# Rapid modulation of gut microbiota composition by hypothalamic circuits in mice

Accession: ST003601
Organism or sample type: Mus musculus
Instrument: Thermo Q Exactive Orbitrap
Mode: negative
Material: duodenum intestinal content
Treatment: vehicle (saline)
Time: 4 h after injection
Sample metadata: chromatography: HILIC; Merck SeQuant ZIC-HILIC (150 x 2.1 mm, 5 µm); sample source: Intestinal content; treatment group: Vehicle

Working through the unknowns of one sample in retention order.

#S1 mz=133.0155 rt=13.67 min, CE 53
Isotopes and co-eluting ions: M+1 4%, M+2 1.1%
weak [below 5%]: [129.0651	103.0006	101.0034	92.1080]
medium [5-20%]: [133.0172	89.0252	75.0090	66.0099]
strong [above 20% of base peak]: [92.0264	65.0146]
Ion formula probably C5HN4O-. Some main peaks are unassigned, so the spectrum may be mixed.

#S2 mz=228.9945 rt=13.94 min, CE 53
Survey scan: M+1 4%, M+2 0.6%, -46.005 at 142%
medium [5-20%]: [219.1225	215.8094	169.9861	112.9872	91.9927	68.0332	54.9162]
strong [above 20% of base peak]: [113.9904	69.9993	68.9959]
The ion is C4H3F6O4-. This scan alone may not settle the call.

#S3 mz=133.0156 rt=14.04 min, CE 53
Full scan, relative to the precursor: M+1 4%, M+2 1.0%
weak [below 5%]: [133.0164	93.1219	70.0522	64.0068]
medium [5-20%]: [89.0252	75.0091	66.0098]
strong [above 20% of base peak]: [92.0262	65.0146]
Ion formula probably C5HN4O-. Some main peaks are unassigned, so the spectrum may be mixed.

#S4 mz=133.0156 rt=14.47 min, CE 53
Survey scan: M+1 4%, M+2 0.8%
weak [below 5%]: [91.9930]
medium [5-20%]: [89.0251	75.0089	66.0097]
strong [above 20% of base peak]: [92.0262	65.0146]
Ion formula probably C5HN4O-. Some main peaks are unassigned, so the spectrum may be mixed.

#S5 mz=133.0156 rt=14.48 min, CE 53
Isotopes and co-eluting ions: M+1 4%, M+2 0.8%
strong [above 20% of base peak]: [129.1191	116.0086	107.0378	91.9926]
Ion formula probably C5HN4O-. This scan alone may not settle the call. Some main peaks are unassigned, so the spectrum may be mixed.

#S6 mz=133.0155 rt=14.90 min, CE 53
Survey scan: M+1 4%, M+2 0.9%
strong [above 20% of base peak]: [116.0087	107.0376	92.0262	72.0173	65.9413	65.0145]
Ion formula probably C5HN4O-. This scan alone may not settle the call. Some main peaks are unassigned, so the spectrum may be mixed.

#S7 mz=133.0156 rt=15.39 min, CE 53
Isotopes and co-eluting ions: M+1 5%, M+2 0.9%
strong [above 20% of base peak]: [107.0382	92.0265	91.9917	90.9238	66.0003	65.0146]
Ion formula probably C5HN4O-. This scan alone may not settle the call. Some main peaks are unassigned, so the spectrum may be mixed.

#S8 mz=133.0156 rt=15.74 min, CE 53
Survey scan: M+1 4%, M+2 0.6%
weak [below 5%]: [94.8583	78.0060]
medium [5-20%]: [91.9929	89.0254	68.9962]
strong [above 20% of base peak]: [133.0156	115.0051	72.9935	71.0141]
Ion formula probably C5HN4O-. This scan alone may not settle the call.

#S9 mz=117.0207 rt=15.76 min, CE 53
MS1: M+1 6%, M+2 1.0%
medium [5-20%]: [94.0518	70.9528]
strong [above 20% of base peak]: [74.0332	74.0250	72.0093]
No confident formula. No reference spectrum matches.

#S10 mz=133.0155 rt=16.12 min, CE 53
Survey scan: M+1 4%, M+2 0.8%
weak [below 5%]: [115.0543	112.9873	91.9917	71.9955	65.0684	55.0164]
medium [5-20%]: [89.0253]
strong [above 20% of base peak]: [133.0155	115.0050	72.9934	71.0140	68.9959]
Ion formula probably C5HN4O-. This scan alone may not settle the call.

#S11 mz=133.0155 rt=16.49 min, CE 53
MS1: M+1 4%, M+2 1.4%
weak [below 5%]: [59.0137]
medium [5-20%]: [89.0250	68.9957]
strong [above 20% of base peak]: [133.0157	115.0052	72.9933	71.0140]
Ion formula probably C5HN4O-. This scan alone may not settle the call.

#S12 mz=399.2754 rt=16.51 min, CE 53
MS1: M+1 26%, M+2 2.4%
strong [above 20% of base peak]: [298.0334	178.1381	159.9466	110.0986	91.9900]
Ion formula probably C22H39O6-. Some main peaks are unassigned, so the spectrum may be mixed.

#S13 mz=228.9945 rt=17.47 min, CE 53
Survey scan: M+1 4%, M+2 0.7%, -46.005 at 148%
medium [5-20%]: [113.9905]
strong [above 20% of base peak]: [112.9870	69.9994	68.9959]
The ion is C4H3F6O4-. Class: Organooxygen compounds. This scan alone may not settle the call. Estimated probability 0.97.

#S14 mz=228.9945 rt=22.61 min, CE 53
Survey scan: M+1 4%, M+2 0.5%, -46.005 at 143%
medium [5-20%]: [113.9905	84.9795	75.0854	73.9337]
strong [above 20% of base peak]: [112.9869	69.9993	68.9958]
Ion formula probably C4H3F6O4-. This scan alone may not settle the call.

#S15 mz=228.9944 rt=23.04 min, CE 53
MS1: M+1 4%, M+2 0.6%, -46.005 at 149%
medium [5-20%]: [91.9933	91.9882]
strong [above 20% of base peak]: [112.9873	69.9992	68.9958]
Ion formula probably C4H3F6O4-. This scan alone may not settle the call. Estimated probability 0.83.

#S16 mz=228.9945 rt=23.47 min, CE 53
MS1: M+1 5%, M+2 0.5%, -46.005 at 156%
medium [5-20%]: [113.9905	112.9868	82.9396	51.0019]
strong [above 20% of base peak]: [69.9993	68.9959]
Ion formula probably C4H3F6O4-. This scan alone may not settle the call. Estimated probability 0.82.

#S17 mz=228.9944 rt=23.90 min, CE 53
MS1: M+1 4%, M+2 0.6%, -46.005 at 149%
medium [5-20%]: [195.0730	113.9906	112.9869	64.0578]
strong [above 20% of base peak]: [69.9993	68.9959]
Ion formula probably C4H3F6O4-. This scan alone may not settle the call. Estimated probability 0.82.

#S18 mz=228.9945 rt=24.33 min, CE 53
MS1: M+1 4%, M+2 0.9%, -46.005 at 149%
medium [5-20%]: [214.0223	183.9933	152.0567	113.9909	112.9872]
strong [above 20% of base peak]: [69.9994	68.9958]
Ion formula probably C4H3F6O4-. This scan alone may not settle the call. Estimated probability 0.82.

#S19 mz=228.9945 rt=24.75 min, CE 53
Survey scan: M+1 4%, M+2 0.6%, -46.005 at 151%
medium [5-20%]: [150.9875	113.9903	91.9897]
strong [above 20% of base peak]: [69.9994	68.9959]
Ion formula probably C4H3F6O4-. This scan alone may not settle the call. Estimated probability 0.82.

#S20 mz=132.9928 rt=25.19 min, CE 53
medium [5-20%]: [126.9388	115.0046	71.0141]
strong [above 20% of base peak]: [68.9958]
Ion formula probably C7HO3-. This scan alone may not settle the call. Some main peaks are unassigned, so the spectrum may be mixed. The spectrum may be mixed.

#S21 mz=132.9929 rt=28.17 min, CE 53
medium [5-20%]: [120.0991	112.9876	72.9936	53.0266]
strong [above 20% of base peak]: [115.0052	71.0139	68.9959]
By mass alone: 71.0139 C3H3O2-. No confident formula. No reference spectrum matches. The spectrum may be mixed.

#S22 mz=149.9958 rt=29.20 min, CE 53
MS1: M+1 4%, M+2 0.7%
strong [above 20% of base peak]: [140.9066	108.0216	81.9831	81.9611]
Likely inorganic or metal-containing ion. Estimated probability 0.65.

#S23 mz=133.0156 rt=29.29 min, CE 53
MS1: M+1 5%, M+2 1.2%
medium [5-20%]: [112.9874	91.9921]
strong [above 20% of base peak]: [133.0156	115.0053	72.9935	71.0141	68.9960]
Ion formula probably C5HN4O-. This scan alone may not settle the call. Some main peaks are unassigned, so the spectrum may be mixed.

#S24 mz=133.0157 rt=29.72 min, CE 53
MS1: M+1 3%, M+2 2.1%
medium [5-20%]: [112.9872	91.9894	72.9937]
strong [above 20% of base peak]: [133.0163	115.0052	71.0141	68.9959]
Ion formula probably C5HN4O-. This scan alone may not settle the call. Some main peaks are unassigned, so the spectrum may be mixed.

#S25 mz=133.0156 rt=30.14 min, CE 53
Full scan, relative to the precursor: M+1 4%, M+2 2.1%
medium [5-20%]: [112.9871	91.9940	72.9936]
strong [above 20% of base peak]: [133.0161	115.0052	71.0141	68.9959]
Ion formula probably C5HN4O-. This scan alone may not settle the call. Some main peaks are unassigned, so the spectrum may be mixed.

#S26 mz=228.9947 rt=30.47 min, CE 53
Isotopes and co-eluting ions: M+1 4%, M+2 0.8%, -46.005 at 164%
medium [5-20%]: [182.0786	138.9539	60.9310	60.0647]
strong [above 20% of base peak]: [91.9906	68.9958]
The ion is C4H3F6O4-. Class: Organooxygen compounds. This scan alone may not settle the call. Estimated probability 0.96.

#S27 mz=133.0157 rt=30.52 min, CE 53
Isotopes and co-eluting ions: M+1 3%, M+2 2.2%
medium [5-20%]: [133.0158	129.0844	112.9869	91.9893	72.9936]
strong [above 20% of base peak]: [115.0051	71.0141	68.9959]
Ion formula probably C5HN4O-. This scan alone may not settle the call. Some main peaks are unassigned, so the spectrum may be mixed.

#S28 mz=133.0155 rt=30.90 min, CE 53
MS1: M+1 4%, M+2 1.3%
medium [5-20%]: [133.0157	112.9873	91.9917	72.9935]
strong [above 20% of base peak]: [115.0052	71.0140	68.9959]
Ion formula probably C5HN4O-. This scan alone may not settle the call.

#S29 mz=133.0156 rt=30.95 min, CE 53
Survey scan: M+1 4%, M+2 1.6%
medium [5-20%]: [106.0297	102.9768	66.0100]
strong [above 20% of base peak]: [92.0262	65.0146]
Ion formula probably C5HN4O-. Some main peaks are unassigned, so the spectrum may be mixed.
